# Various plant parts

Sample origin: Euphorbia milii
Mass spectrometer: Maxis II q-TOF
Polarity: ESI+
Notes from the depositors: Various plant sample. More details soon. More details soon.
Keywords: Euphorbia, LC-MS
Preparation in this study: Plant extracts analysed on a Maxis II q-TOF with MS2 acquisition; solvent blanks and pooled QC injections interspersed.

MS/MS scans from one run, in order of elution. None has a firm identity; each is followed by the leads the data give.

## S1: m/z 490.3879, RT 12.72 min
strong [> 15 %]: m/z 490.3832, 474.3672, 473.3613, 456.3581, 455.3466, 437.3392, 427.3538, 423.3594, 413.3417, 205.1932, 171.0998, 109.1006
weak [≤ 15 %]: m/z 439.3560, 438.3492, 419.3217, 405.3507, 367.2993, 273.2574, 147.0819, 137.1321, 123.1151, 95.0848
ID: Best ion formula, uncertain: C30H52NO4+. Confidence 0.83.
Fragment ions: m/z 95.0848 C7H11+ | m/z 109.1006 C8H13+ | m/z 123.1151 C9H15+ | m/z 137.1321 C10H17+ | m/z 147.0819 C10H11O+ | m/z 171.0998 C9H15O3+ | m/z 205.1932 C15H25+ | m/z 273.2574 C20H33+ | m/z 413.3417 C28H45O2+ (loss of C2H7NO2) | m/z 427.3538 C29H47O2+ (loss of CH5NO2) | m/z 437.3392 C30H45O2+ (loss of 2 H2O + NH3) | m/z 455.3466 C30H47O3+ (loss of H2O + NH3) | m/z 473.3613 C30H49O4+ (loss of NH3) | m/z 490.3832 precursor

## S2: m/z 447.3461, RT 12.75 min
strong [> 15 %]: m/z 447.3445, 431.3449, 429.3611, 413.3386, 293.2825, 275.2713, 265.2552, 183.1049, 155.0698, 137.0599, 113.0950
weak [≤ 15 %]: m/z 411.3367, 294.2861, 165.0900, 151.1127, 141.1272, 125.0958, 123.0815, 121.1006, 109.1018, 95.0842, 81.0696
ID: Candidate ion formulas, none certain: C28H47O4+ (score 0.74, explains 79%); C23H47N2O6+ (score 0.10, explains 89%). Under C28H47O4+: assigned ions: 293.2825 C20H37O+, 275.2713 C20H35+, 265.2552 C18H33O+, 165.0900 C10H13O2+, 155.0698 C8H11O3+, 151.1127 C10H15O+, 141.1272 C9H17O+, 137.0599 C8H9O2+, 125.0958 C8H13O+, 123.0815 C8H11O+, 113.0950 C7H13O+, 109.1018 C8H13+, 95.0842 C7H11+, 81.0696 C6H9+.

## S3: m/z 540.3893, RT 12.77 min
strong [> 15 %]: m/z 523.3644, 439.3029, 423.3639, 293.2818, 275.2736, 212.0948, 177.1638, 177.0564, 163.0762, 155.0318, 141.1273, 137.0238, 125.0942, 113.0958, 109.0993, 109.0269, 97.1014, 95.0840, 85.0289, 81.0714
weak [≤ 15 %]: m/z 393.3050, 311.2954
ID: Candidate ion formulas, none certain: C30H54NO7+ (score 0.70, explains 91%). The first would be C30H50O7 as [M+NH4]+. Under C30H54NO7+: assigned ions: 523.3644 C30H51O7+, 439.3029 C25H43O6+, 311.2954 C20H39O2+, 293.2818 C20H37O+, 275.2736 C20H35+, 177.1638 C13H21+, 163.0762 C10H11O2+, 155.0318 C7H7O4+, 141.1273 C9H17O+, 137.0238 C7H5O3+, 125.0942 C8H13O+, 113.0958 C7H13O+, 109.0993 C8H13+, 109.0269 C6H5O2+, 97.1014 C7H13+, 95.0840 C7H11+, 85.0289 C4H5O2+, 81.0714 C6H9+. Precursor loses NH3 to 523.3644.

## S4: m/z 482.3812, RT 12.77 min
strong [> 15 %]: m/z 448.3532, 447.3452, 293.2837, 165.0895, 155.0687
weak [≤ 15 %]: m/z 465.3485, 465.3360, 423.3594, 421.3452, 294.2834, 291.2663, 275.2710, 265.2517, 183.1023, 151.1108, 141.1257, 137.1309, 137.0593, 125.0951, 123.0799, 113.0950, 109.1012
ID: Candidate ion formulas, none certain: C28H52NO5+ (score 0.48, explains 85%). Precursor loses H2O + NH3 to 447.3452.

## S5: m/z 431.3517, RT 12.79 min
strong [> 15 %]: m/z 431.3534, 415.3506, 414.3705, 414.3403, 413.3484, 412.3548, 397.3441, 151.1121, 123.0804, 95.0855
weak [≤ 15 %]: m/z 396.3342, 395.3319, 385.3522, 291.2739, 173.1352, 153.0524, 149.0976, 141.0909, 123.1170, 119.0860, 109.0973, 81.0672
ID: Best ion formula, uncertain: C28H47O3+.

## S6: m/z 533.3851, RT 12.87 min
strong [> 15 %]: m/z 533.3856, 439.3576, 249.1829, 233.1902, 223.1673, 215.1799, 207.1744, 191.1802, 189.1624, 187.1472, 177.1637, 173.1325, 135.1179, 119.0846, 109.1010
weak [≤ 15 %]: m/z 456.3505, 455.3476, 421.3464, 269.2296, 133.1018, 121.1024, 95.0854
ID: Best ion formula, uncertain: C32H53O6+. Confidence 0.81.
Fragment ions: m/z 95.0854 C7H11+ | m/z 109.1010 C8H13+ | m/z 119.0846 C9H11+ | m/z 135.1179 C10H15+ | m/z 173.1325 C13H17+ | m/z 177.1637 C13H21+ | m/z 187.1472 C14H19+ | m/z 189.1624 C14H21+ | m/z 191.1802 C14H23+ | m/z 207.1744 C14H23O+ | m/z 215.1799 C16H23+ | m/z 223.1673 C14H23O2+ | m/z 233.1902 C16H25O+ | m/z 249.1829 C16H25O2+ | m/z 421.3464 C30H45O+ | m/z 439.3576 C30H47O2+ (loss of C2H6O4) | m/z 455.3476 C30H47O3+ (loss of C2H6O3) | m/z 533.3856 precursor

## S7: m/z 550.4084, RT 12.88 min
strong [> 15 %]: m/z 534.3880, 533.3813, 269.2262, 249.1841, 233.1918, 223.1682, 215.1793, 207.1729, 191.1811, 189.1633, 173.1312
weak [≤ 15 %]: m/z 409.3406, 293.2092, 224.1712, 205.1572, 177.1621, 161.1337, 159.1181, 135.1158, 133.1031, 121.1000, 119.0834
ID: Likely formula C32H52O6 ([M+NH4]+, ion C32H56NO6+). Confidence 0.83.
Fragment ions: m/z 119.0834 C9H11+ | m/z 135.1158 C10H15+ | m/z 159.1181 C12H15+ | m/z 173.1312 C13H17+ | m/z 177.1621 C13H21+ | m/z 189.1633 C14H21+ | m/z 191.1811 C14H23+ | m/z 205.1572 C14H21O+ | m/z 207.1729 C14H23O+ | m/z 215.1793 C16H23+ | m/z 223.1682 C14H23O2+ | m/z 233.1918 C16H25O+ | m/z 249.1841 C16H25O2+ | m/z 269.2262 C20H29+ | m/z 293.2092 C18H29O3+ | m/z 533.3813 C32H53O6+ (loss of NH3)

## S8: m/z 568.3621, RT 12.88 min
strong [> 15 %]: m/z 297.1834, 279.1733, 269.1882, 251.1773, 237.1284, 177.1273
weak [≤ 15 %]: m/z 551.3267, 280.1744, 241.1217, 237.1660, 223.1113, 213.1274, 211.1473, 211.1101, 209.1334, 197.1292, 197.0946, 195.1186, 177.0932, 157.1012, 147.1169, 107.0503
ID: Best ion formula, uncertain: C34H50NO6+. Confidence 0.72.
Fragment ions: m/z 107.0503 C7H7O+ | m/z 147.1169 C11H15+ | m/z 157.1012 C12H13+ | m/z 177.1273 C12H17O+ | m/z 195.1186 C15H15+ | m/z 197.0946 C14H13O+ | m/z 209.1334 C16H17+ | m/z 211.1101 C15H15O+ | m/z 211.1473 C16H19+ | m/z 223.1113 C16H15O+ | m/z 237.1284 C17H17O+ | m/z 237.1660 C18H21+ | m/z 241.1217 C16H17O2+ | m/z 251.1773 C19H23+ | m/z 269.1882 C19H25O+ | m/z 279.1733 C20H23O+ | m/z 297.1834 C20H25O2+

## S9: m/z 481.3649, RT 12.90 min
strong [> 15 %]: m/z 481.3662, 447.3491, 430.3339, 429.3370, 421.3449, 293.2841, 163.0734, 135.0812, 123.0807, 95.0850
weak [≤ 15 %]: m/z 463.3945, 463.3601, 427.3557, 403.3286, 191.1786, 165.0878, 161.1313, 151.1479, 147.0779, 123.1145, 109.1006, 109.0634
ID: Precursor loses C2H4O2 to 421.3449.

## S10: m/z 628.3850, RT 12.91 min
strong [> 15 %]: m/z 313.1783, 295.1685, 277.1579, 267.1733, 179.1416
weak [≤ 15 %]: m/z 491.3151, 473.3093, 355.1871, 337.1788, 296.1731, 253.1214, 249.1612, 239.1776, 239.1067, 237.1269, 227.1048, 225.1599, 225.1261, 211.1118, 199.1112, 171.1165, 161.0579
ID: Best ion formula, uncertain: C36H54NO8+. Confidence 0.56.
Fragment ions: m/z 161.0579 C10H9O2+ | m/z 171.1165 C13H15+ | m/z 179.1416 C12H19O+ | m/z 199.1112 C14H15O+ | m/z 211.1118 C15H15O+ | m/z 225.1261 C16H17O+ | m/z 227.1048 C15H15O2+ | m/z 237.1269 C17H17O+ | m/z 239.1067 C16H15O2+ | m/z 239.1776 C18H23+ | m/z 249.1612 C19H21+ | m/z 253.1214 C17H17O2+ | m/z 267.1733 C19H23O+ | m/z 277.1579 C20H21O+ | m/z 295.1685 C20H23O2+ | m/z 313.1783 C20H25O3+ | m/z 337.1788 C22H25O3+ | m/z 355.1871 C22H27O4+ | m/z 473.3093 C25H45O8+ | m/z 491.3151 C32H43O4+

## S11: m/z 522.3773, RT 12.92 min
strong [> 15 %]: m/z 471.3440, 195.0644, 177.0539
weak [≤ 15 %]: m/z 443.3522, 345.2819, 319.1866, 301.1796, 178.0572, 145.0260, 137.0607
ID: Best ion formula, uncertain: C30H52NO6+. Confidence 0.55.
Fragment ions: m/z 137.0607 C8H9O2+ | m/z 177.0539 C10H9O3+ | m/z 195.0644 C10H11O4+ | m/z 443.3522 C29H47O3+ (loss of CH5NO3)

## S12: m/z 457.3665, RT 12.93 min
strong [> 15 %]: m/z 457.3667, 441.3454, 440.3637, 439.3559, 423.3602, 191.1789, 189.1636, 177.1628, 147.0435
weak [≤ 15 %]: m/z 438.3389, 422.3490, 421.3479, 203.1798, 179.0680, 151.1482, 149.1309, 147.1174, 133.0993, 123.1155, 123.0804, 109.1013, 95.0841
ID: Likely formula C30H48O3 ([M+H]+, ion C30H49O3+). Confidence 0.74.
Structure candidates for C30H48O3 [M+H]+, most likely first: Betulinic Acid, C=C(C)C1CCC2(C(=O)O)CCC3(C)C(CCC4C5(C)CCC(O)C(C)(C)C5CCC43C)C12 (0.30) | 3-Hydroxylanost-9(11),24-dien-26-oic acid, CC(=CCCC(C)C1CCC2(C)C3CCC4C(C)(CCC(O)C4(C)C)C3=CCC12C)C(=O)O (0.11) | Oleanolic acid, CC1(C)CCC2(C(=O)O)CCC3(C)C(=CCC4C5(C)CCC(O)C(C)(C)C5CCC43C)C2C1 (0.09) | CC12CCC3C(C)(C)C(O)CCC3(C)C1CCC1C(=CC(=O)C3C(C)(C)C(O)CCC13C)C2 (0.06) | Missourin, C=C(C(=O)O)C1CCC2(C)C1CCC1(C)C2CCC2C3(C)CCCC(C)(C)C3C(O)CC21C (0.04) | none of these (0.40)
Fragment ions: m/z 95.0841 C7H11+ | m/z 109.1013 C8H13+ | m/z 123.0804 C8H11O+ | m/z 123.1155 C9H15+ | m/z 147.0435 C9H7O2+ | m/z 147.1174 C11H15+ | m/z 151.1482 C11H19+ | m/z 177.1628 C13H21+ | m/z 179.0680 C10H11O3+ | m/z 189.1636 C14H21+ | m/z 191.1789 C14H23+ | m/z 203.1798 C15H23+ | m/z 421.3479 C30H45O+ (loss of 2 H2O) | m/z 439.3559 C30H47O2+ (loss of H2O) | m/z 457.3667 precursor

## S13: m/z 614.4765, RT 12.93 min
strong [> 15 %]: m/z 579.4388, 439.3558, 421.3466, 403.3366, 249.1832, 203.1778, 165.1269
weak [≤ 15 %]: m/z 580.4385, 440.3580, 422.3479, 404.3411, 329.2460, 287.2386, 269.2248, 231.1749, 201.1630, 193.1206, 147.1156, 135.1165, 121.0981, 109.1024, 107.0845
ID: Best ion formula, uncertain: C38H64NO5+. Confidence 0.54.
Fragment ions: m/z 107.0845 C8H11+ | m/z 109.1024 C8H13+ | m/z 135.1165 C10H15+ | m/z 147.1156 C11H15+ | m/z 165.1269 C11H17O+ | m/z 193.1206 C12H17O2+ | m/z 201.1630 C15H21+ | m/z 203.1778 C15H23+ | m/z 231.1749 C16H23O+ | m/z 249.1832 C16H25O2+ | m/z 269.2248 C20H29+ | m/z 287.2386 C20H31O+ | m/z 329.2460 C22H33O2+ | m/z 403.3366 C23H47O5+ | m/z 421.3466 C30H45O+ | m/z 439.3558 C30H47O2+ | m/z 579.4388 C38H59O4+ (loss of H2O + NH3) | m/z 580.4385 C37H58NO4+ (loss of CH6O)

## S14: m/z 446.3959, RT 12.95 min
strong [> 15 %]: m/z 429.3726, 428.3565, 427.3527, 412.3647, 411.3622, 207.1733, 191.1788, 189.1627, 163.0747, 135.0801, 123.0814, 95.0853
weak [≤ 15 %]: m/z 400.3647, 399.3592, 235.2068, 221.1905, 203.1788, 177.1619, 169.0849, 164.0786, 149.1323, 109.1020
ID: Likely formula C29H48O2 ([M+NH4]+, ion C29H52NO2+). Confidence 0.81.
Fragment ions: m/z 95.0853 C7H11+ | m/z 109.1020 C8H13+ | m/z 123.0814 C8H11O+ | m/z 135.0801 C9H11O+ | m/z 163.0747 C10H11O2+ | m/z 177.1619 C13H21+ | m/z 189.1627 C14H21+ | m/z 191.1788 C14H23+ | m/z 203.1788 C15H23+ | m/z 207.1733 C14H23O+ | m/z 221.1905 C15H25O+ | m/z 235.2068 C16H27O+ | m/z 399.3592 C28H47O+ (loss of CH5NO) | m/z 411.3622 C29H47O+ (loss of H2O + NH3) | m/z 429.3726 C29H49O2+ (loss of NH3)

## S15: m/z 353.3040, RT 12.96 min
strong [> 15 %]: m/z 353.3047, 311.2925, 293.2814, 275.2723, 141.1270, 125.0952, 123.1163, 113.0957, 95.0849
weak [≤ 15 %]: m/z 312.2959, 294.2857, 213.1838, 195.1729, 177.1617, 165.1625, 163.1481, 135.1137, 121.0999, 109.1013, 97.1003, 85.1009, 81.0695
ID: Best ion formula, uncertain: C22H41O3+. Confidence 0.86.
Fragment ions: m/z 81.0695 C6H9+ | m/z 85.1009 C6H13+ | m/z 95.0849 C7H11+ | m/z 97.1003 C7H13+ | m/z 109.1013 C8H13+ | m/z 113.0957 C7H13O+ | m/z 123.1163 C9H15+ | m/z 125.0952 C8H13O+ | m/z 141.1270 C9H17O+ | m/z 163.1481 C12H19+ | m/z 165.1625 C12H21+ | m/z 177.1617 C13H21+ | m/z 195.1729 C13H23O+ | m/z 213.1838 C13H25O2+ | m/z 275.2723 C20H35+ (loss of C2H6O3) | m/z 293.2814 C20H37O+ (loss of C2H4O2) | m/z 311.2925 C20H39O2+ (loss of C2H2O) | m/z 353.3047 precursor
